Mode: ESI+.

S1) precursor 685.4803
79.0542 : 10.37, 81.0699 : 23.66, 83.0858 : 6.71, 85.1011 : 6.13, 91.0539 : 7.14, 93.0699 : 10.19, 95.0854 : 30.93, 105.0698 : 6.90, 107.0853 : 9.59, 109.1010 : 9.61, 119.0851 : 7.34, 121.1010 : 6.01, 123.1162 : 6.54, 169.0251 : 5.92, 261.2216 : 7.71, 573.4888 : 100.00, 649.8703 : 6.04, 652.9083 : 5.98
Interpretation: [M+H]+ of C38H69O8P; a weak lead is CCC=CCC=CCC=CCCCCCCCC(=O)OC(COC(=O)CCCCCCCCCCCCCCC)COP(=O)(O)OC or something close to it. Class: Glycerophospholipids. Confidence 0.54. It comes off at 7.0 min.
Structure candidates for C38H69O8P [M+H]+, most likely first: CCC=CCC=CCC=CCCCCCCCC(=O)OC(COC(=O)CCCCCCCCCCCCCCC)COP(=O)(O)OC, p=0.54; CCC=CCC=CCC=CCCCCCCCC(=O)OCC(COP(=O)(O)OC)OC(=O)CCCCCCCCCCCCCCC (in silico), p=0.05; none of these, p=0.41
Peak formulas, by exact mass: 79.0542 C6H7+; 81.0699 C6H9+; 83.0858 C6H11+; 85.1011 C6H13+; 91.0539 C7H7+; 93.0699 C7H9+; 95.0854 C7H11+; 105.0698 C8H9+; 107.0853 C8H11+; 109.1010 C8H13+; 119.0851 C9H11+; 121.1010 C9H13+; 123.1162 C9H15+; 169.0251 C4H10O5P+; 261.2216 C18H29O+; 573.4888 C37H65O4+

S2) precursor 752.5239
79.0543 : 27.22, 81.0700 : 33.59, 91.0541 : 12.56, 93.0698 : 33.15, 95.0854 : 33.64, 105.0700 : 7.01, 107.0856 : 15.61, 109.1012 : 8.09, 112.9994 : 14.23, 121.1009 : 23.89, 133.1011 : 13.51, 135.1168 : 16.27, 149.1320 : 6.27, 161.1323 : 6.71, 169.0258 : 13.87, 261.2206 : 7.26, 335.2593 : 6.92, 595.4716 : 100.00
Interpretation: [M+NH4]+ of C42H71O8P; a weak lead is CCC=CCC=CCC=CCC=CCCCCC(=O)OC(COC(=O)CCCCCCCC=CCC=CCCCCCC)COP(=O)(O)OCC or something close to it. Confidence 0.52. It comes off at 6.8 min.
Peak formulas, by exact mass: 79.0543 C6H7+; 81.0700 C6H9+; 91.0541 C7H7+; 93.0698 C7H9+; 95.0854 C7H11+; 105.0700 C8H9+; 107.0856 C8H11+; 109.1012 C8H13+; 112.9994 CH6O4P+; 121.1009 C9H13+; 133.1011 C10H13+; 135.1168 C10H15+; 149.1320 C11H17+; 161.1323 C12H17+; 169.0258 C4H10O5P+; 261.2206 C18H29O+

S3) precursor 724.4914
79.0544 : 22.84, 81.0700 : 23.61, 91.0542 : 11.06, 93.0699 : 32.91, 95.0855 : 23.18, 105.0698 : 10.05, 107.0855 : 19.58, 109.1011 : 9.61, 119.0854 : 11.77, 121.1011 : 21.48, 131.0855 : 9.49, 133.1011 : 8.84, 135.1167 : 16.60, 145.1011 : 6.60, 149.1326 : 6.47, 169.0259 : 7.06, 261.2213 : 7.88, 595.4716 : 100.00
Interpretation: Ion formula probably C40H71NO8P+. Confidence 0.86. It comes off at 6.9 min.
Peak formulas, by exact mass: 79.0544 C6H7+; 81.0700 C6H9+; 91.0542 C7H7+; 93.0699 C7H9+; 95.0855 C7H11+; 105.0698 C8H9+; 107.0855 C8H11+; 109.1011 C8H13+; 119.0854 C9H11+; 121.1011 C9H13+; 131.0855 C10H11+; 133.1011 C10H13+; 135.1167 C10H15+; 145.1011 C11H13+; 149.1326 C11H17+; 169.0259 C4H10O5P+; 261.2213 C18H29O+

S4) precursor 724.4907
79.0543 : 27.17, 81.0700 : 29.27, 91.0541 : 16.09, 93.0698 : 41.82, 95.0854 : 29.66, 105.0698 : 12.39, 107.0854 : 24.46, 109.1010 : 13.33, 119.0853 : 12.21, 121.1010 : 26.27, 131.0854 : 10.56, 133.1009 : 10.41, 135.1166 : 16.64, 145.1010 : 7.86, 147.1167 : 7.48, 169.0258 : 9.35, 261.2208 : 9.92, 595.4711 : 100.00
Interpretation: Ion formula probably C38H72NNaO8P+. Another ion of the same compound would help confirm this. Confidence 0.89. It comes off at 7.4 min.
Peak formulas, by exact mass: 79.0543 C6H7+; 81.0700 C6H9+; 91.0541 C7H7+; 93.0698 C7H9+; 95.0854 C7H11+; 105.0698 C8H9+; 107.0854 C8H11+; 109.1010 C8H13+; 119.0853 C9H11+; 121.1010 C9H13+; 131.0854 C10H11+; 133.1009 C10H13+; 135.1166 C10H15+; 145.1010 C11H13+; 147.1167 C11H15+; 261.2208 C18H29O+

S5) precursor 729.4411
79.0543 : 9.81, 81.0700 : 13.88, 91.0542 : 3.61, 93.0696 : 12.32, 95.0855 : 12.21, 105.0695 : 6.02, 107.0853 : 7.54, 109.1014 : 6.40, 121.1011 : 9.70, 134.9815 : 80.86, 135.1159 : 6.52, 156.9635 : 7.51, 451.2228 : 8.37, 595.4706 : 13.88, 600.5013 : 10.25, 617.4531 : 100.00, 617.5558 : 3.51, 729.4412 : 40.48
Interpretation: Small ions: 121.1011 C9H13+, 109.1014 C8H13+, 107.0853 C8H11+, 105.0695 C8H9+, 95.0855 C7H11+, 93.0696 C7H9+, 81.0700 C6H9+, 79.0543 C6H7+. It comes off at 7.1 min.

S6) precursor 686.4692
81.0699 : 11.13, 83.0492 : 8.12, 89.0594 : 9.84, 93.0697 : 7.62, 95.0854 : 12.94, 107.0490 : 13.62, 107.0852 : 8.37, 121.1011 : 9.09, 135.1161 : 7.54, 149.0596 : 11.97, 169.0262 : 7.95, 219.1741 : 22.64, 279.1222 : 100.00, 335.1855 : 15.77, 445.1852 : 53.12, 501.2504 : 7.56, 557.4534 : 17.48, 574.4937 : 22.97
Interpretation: A weak lead: PE 30:0, C35H70NO8P, [M+Na]+. Another ion of the same compound would help confirm this. Confidence 0.50. It comes off at 5.7 min.
Peak formulas, by exact mass: 81.0699 C6H9+; 83.0492 C5H7O+; 93.0697 C7H9+; 95.0854 C7H11+; 107.0490 C7H7O+; 107.0852 C8H11+; 121.1011 C9H13+; 135.1161 C10H15+; 149.0596 C9H9O2+; 219.1741 C15H23O+; 279.1222 C15H19O5+; 335.1855 C19H27O5+; 574.4937 C33H69NO4P+

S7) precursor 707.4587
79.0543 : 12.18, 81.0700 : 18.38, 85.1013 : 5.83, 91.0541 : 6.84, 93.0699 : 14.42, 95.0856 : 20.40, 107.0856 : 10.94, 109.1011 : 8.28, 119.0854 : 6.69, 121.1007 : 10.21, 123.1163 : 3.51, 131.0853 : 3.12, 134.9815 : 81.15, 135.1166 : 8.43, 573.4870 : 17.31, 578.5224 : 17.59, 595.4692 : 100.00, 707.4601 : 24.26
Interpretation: Ion C38H69NaO8P+, likely [M+Na]+ of C38H69O8P; structure open. Confidence 0.92. It comes off at 7.1 min.
Structure candidates for C38H69O8P [M+Na]+, most likely first: CCC=CCC=CCC=CCCCCCCCC(=O)OC(COC(=O)CCCCCCCCCCCCCCC)COP(=O)(O)OC, p=0.30; CCC=CCC=CCC=CCCCCCCCC(=O)OCC(COP(=O)(O)OC)OC(=O)CCCCCCCCCCCCCCC (in silico), p=0.04; CCCCC=CCC=CCCCCCCCC(=O)OC(COC(=O)CCCCCCCC=CCCCCCCC)COP(=O)(O)OC, p=0.03; none of these, p=0.63
Peak formulas, by exact mass: 79.0543 C6H7+; 81.0700 C6H9+; 85.1013 C6H13+; 91.0541 C7H7+; 93.0699 C7H9+; 95.0856 C7H11+; 107.0856 C8H11+; 109.1011 C8H13+; 119.0854 C9H11+; 121.1007 C9H13+; 134.9815 CH5NaO4P+; 135.1166 C10H15+; 707.4601 C38H69NaO8P+ (precursor)

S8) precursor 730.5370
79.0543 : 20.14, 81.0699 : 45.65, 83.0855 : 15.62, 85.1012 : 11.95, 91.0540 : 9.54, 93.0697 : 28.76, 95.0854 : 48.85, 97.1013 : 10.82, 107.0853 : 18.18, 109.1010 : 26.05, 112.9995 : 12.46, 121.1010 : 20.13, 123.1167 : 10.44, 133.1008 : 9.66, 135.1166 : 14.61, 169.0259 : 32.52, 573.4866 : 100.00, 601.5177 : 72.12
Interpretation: Ion C40H77NO8P+, likely [M+NH4]+ of C40H73O8P; structure open. Class: Glycerophospholipids. Confidence 0.95. It comes off at 5.9 min.
Structure candidates for C40H73O8P [M+NH4]+, most likely first: CCC=CCC=CCC=CCCCCCCCCCC(=O)OC(COC(=O)CCCCCCCCCCCCCCC)COP(=O)(O)OC, p=0.10; CCC=CCC=CCC=CCCCCCCCC(=O)OC(COC(=O)CCCCCCCCCCCCCCC)COP(=O)(O)OCCC (in silico), p=0.05; CCC=CCC=CCC=CCCCCCCCC(=O)OC(COC(=O)CCCCCCCCCCCCCCCCC)COP(=O)(O)OC, p=0.04; none of these, p=0.81
Peak formulas, by exact mass: 79.0543 C6H7+; 81.0699 C6H9+; 83.0855 C6H11+; 85.1012 C6H13+; 91.0540 C7H7+; 93.0697 C7H9+; 95.0854 C7H11+; 97.1013 C7H13+; 107.0853 C8H11+; 109.1010 C8H13+; 112.9995 CH6O4P+; 121.1010 C9H13+; 123.1167 C9H15+; 133.1008 C10H13+; 135.1166 C10H15+; 169.0259 C4H10O5P+; 573.4866 C37H65O4+; 601.5177 C39H69O4+

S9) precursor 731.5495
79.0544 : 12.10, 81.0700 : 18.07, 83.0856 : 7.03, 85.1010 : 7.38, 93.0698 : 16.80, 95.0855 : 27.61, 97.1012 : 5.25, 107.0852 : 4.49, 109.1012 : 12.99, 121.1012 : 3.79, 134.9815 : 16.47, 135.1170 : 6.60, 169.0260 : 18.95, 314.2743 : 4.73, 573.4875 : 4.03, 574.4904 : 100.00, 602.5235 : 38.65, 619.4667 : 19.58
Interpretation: Small ions: 135.1170 C10H15+, 109.1012 C8H13+, 97.1012 C7H13+, 95.0855 C7H11+, 93.0698 C7H9+, 85.1010 C6H13+, 83.0856 C6H11+, 81.0700 C6H9+, 79.0544 C6H7+. It comes off at 6.5 min.

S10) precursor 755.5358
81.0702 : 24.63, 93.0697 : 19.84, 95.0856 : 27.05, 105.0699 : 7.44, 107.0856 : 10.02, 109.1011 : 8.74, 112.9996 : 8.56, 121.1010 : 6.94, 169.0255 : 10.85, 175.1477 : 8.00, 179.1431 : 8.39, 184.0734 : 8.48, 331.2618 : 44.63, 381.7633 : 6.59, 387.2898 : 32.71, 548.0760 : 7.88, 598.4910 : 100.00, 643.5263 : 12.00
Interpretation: Small ions: 121.1010 C9H13+, 109.1011 C8H13+, 107.0856 C8H11+, 105.0699 C8H9+, 95.0856 C7H11+, 93.0697 C7H9+, 81.0702 C6H9+. It comes off at 6.1 min.

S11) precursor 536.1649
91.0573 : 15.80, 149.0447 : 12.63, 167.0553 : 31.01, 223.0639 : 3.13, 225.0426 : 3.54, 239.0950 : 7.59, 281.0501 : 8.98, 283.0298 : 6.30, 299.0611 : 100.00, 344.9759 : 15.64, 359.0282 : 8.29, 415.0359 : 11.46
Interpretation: Reads as siloxane background ion. Confidence 0.95. It comes off at 6.7 min.

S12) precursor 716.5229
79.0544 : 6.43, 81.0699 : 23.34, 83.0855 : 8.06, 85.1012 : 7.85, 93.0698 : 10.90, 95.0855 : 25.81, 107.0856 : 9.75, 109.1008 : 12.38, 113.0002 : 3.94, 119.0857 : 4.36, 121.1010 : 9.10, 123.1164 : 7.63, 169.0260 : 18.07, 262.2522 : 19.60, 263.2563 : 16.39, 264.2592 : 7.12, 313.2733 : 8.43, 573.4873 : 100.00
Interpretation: Ion formula probably C39H75NO8P+. Confidence 0.66. It comes off at 6.2 min.
Structure candidates for C39H71O8P [M+NH4]+, most likely first: CCC=CCC=CCC=CCCCCCCCC(=O)OC(COC(=O)CCCCCCCCCCCCCCC)COP(=O)(O)OCC, p=0.30; CCC=CCC=CCC=CCCCCCCCCCC(=O)OC(COC(=O)CCCCCCCCCCCCC)COP(=O)(O)OCC, p=0.05; CCC=CCC=CCC=CCCCCCCCC(=O)OCC(COP(=O)(O)OCC)OC(=O)CCCCCCCCCCCCCCC (in silico), p=0.04; none of these, p=0.61
Peak formulas, by exact mass: 79.0544 C6H7+; 81.0699 C6H9+; 83.0855 C6H11+; 85.1012 C6H13+; 93.0698 C7H9+; 95.0855 C7H11+; 107.0856 C8H11+; 109.1008 C8H13+; 119.0857 C9H11+; 121.1010 C9H13+; 123.1164 C9H15+; 169.0260 C4H10O5P+; 262.2522 C18H32N+; 313.2733 C19H37O3+; 573.4873 C37H65O4+

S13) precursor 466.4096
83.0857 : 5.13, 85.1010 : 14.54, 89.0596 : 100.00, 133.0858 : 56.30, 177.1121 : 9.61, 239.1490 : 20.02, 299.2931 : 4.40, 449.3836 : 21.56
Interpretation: [M+NH4]+ of C25H52O6; a weak lead is CCCCCCCCCCCCCCCOCCOCCOCCOCCOCCO or something close to it. Confidence 0.54. It comes off at 5.8 min.
Structure candidates for C25H52O6 [M+NH4]+, most likely first: CCCCCCCCCCCCCCCOCCOCCOCCOCCOCCO, p=0.54; none of these, p=0.46
Peak formulas, by exact mass: 83.0857 C6H11+; 85.1010 C6H13+; 239.1490 C10H23O6+; 449.3836 C25H53O6+ (NH3 lost)

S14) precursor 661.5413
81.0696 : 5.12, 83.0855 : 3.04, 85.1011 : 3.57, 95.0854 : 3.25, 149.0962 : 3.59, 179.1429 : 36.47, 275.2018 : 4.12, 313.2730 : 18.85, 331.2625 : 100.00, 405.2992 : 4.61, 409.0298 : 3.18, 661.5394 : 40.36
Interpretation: Ranked ion formulas (unconfirmed): C41H73O6+ (score 0.49, explains 74%). Small ions: 81.0696 C6H9+. It comes off at 6.9 min.

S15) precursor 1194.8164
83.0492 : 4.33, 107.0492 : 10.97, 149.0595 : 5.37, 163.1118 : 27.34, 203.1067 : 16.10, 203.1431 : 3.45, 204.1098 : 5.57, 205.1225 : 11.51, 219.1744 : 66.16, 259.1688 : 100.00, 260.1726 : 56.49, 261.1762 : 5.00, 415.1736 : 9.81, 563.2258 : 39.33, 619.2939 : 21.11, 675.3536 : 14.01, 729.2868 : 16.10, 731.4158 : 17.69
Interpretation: Small ions: 163.1118 C11H15O+, 107.0492 C7H7O+. It comes off at 6.7 min.

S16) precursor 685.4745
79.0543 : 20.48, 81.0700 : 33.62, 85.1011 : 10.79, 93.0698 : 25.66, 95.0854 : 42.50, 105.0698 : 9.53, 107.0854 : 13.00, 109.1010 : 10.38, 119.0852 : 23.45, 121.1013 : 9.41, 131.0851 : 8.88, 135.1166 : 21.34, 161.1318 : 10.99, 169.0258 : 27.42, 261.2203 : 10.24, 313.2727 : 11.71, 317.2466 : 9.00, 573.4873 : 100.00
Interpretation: Small ions: 161.1318 C12H17+, 135.1166 C10H15+, 131.0851 C10H11+, 121.1013 C9H13+, 119.0852 C9H11+, 109.1010 C8H13+, 107.0854 C8H11+, 105.0698 C8H9+, 95.0854 C7H11+, 93.0698 C7H9+, 85.1011 C6H13+, 81.0700 C6H9+, 79.0543 C6H7+. It comes off at 6.2 min.

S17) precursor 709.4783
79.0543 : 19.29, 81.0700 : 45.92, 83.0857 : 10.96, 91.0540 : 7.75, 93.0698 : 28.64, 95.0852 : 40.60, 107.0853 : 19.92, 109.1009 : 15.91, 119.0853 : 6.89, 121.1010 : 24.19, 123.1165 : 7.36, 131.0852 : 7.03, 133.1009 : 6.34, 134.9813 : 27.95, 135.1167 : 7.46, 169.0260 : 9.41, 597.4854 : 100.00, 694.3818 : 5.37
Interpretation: [M+H]+ of C40H69O8P; a weak lead is CCC=CCC=CCC=CCCCCCCCC(=O)OC(COC(=O)CCCCCCCC=CCC=CCCCCC)COP(=O)(O)OC or something close to it. Confidence 0.55. It comes off at 5.9 min.
Structure candidates for C40H69O8P [M+H]+, most likely first: CCC=CCC=CCC=CCCCCCCCC(=O)OC(COC(=O)CCCCCCCC=CCC=CCCCCC)COP(=O)(O)OC, p=0.55; none of these, p=0.45
Peak formulas, by exact mass: 79.0543 C6H7+; 81.0700 C6H9+; 83.0857 C6H11+; 91.0540 C7H7+; 93.0698 C7H9+; 95.0852 C7H11+; 107.0853 C8H11+; 109.1009 C8H13+; 119.0853 C9H11+; 121.1010 C9H13+; 123.1165 C9H15+; 131.0852 C10H11+; 133.1009 C10H13+; 135.1167 C10H15+; 169.0260 C4H10O5P+; 597.4854 C39H65O4+

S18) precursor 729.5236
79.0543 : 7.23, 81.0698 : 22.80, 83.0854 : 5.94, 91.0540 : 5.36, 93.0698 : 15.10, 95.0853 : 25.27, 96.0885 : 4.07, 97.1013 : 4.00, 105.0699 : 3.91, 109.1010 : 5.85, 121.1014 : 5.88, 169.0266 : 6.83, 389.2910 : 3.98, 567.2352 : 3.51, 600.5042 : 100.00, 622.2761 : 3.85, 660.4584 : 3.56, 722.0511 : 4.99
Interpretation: Small ions: 121.1014 C9H13+, 109.1010 C8H13+, 95.0853 C7H11+, 93.0698 C7H9+, 91.0540 C7H7+, 83.0854 C6H11+, 81.0698 C6H9+, 79.0543 C6H7+. It comes off at 5.9 min.

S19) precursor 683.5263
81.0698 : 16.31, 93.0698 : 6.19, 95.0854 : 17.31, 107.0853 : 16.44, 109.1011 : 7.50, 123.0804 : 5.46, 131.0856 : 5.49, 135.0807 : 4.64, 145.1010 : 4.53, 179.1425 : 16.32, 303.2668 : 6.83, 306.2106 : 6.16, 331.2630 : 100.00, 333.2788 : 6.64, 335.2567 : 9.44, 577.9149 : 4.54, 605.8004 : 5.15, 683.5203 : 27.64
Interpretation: Ranked ion formulas (unconfirmed): C43H71O6+ (score 0.19, explains 82%). Small ions: 131.0856 C10H11+, 123.0804 C8H11O+, 109.1011 C8H13+, 107.0853 C8H11+, 95.0854 C7H11+, 93.0698 C7H9+, 81.0698 C6H9+. It comes off at 6.3 min.

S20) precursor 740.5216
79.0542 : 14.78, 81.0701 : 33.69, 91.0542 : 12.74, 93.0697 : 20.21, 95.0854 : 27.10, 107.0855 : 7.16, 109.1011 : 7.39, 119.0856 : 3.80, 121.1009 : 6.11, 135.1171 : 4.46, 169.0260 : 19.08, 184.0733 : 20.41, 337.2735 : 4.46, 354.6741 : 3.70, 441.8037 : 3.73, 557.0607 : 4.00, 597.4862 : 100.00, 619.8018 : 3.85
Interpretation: Ion formula probably C41H75NO8P+. Confidence 0.66. It comes off at 6.0 min.
Peak formulas, by exact mass: 79.0542 C6H7+; 81.0701 C6H9+; 91.0542 C7H7+; 93.0697 C7H9+; 95.0854 C7H11+; 107.0855 C8H11+; 109.1011 C8H13+; 121.1009 C9H13+; 135.1171 C10H15+; 169.0260 C4H10O5P+; 184.0733 C5H15NO4P+; 337.2735 C21H37O3+

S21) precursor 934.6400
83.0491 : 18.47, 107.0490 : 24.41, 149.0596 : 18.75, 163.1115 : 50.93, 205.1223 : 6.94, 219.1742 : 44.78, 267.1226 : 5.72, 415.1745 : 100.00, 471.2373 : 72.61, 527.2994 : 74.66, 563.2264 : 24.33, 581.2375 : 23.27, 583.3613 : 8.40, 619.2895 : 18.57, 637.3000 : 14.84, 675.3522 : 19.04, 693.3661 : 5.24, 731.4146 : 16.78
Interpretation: Likely CC(C)(C)c1cc(CCC(=O)OCC(CO)(COC(=O)CCc2cc(C(C)(C)C)c(O)c(C(C)(C)C)c2)COC(=O)CCc2cc(C(C)(C)C)c(O)c(C(C)(C)C)c2)cc(C(C)(C)C)c1O (C56H84O10, [M+NH4]+). Confidence 0.75. It comes off at 6.0 min.
Structure candidates for C56H84O10 [M+NH4]+, most likely first: CC(C)(C)c1cc(CCC(=O)OCC(CO)(COC(=O)CCc2cc(C(C)(C)C)c(O)c(C(C)(C)C)c2)COC(=O)CCc2cc(C(C)(C)C)c(O)c(C(C)(C)C)c2)cc(C(C)(C)C)c1O, p=0.75; none of these, p=0.25
Peak formulas, by exact mass: 83.0491 C5H7O+; 107.0490 C7H7O+ hydroxybenzyl; 149.0596 C9H9O2+; 163.1115 C11H15O+; 205.1223 C13H17O2+; 219.1742 C15H23O+; 267.1226 C14H19O5+; 415.1745 C23H27O7+; 471.2373 C27H35O7+; 527.2994 C31H43O7+; 581.2375 C32H37O10+; 583.3613 C35H51O7+; 637.3000 C36H45O10+

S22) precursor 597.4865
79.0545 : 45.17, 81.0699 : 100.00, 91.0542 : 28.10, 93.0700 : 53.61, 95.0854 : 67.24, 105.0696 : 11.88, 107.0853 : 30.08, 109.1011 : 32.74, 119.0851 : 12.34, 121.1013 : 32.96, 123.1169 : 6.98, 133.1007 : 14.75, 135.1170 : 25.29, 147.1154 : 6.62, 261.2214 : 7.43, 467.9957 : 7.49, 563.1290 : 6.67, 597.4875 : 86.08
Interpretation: Ion formula probably C39H65O4+. It comes off at 6.1 min.
Peak formulas, by exact mass: 79.0545 C6H7+; 81.0699 C6H9+; 91.0542 C7H7+; 93.0700 C7H9+; 95.0854 C7H11+; 105.0696 C8H9+; 107.0853 C8H11+; 109.1011 C8H13+; 119.0851 C9H11+; 121.1013 C9H13+; 123.1169 C9H15+; 133.1007 C10H13+; 135.1170 C10H15+; 261.2214 C18H29O+; 597.4875 C39H65O4+ (precursor)

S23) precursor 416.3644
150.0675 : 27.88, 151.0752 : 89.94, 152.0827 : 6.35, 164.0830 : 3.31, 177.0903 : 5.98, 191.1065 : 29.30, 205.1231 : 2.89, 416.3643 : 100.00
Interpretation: Ranked ion formulas (unconfirmed): C24H51NO2P+ (score 0.23, explains 93%). It comes off at 6.7 min.

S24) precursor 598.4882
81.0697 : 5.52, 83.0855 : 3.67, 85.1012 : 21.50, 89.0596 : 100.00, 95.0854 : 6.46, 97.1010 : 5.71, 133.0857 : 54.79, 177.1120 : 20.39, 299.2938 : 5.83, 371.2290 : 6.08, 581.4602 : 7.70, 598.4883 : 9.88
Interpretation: [M+NH4]+ of C31H64O9; a weak lead is CCCCCCCCCCCCCCCOCCOCCOCCOCCOCCOCCOCCOCCO or something close to it. Confidence 0.68. It comes off at 5.8 min.
Structure candidates for C31H64O9 [M+NH4]+, most likely first: CCCCCCCCCCCCCCCOCCOCCOCCOCCOCCOCCOCCOCCO, p=0.68; none of these, p=0.32
Peak formulas, by exact mass: 81.0697 C6H9+; 85.1012 C6H13+; 95.0854 C7H11+; 97.1010 C7H13+; 299.2938 C19H39O2+; 581.4602 C31H65O9+ (NH3 lost); 598.4883 C31H68NO9+ (precursor)

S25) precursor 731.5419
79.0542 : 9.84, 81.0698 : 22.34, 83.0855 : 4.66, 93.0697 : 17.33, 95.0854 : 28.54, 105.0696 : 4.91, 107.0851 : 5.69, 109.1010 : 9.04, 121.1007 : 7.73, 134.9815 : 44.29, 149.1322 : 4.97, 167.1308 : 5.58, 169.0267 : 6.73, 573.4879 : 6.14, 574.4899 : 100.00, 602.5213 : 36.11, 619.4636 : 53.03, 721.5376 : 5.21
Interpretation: Ion formula probably C40H77NO8P+. The selected precursor is its M+1 isotope peak. It comes off at 7.3 min.

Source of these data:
Source: Cucumis melo and Bacillus subtilis
MS platform: Q Exactive
Preparation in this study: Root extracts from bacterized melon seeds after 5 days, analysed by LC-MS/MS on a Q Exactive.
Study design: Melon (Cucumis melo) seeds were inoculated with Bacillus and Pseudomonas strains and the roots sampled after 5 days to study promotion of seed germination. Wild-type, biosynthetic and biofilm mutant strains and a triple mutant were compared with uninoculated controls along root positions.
Sample metadata: setting: root position: mitad; material: seed root; time: 5 days
Project: Bacterized roots 3
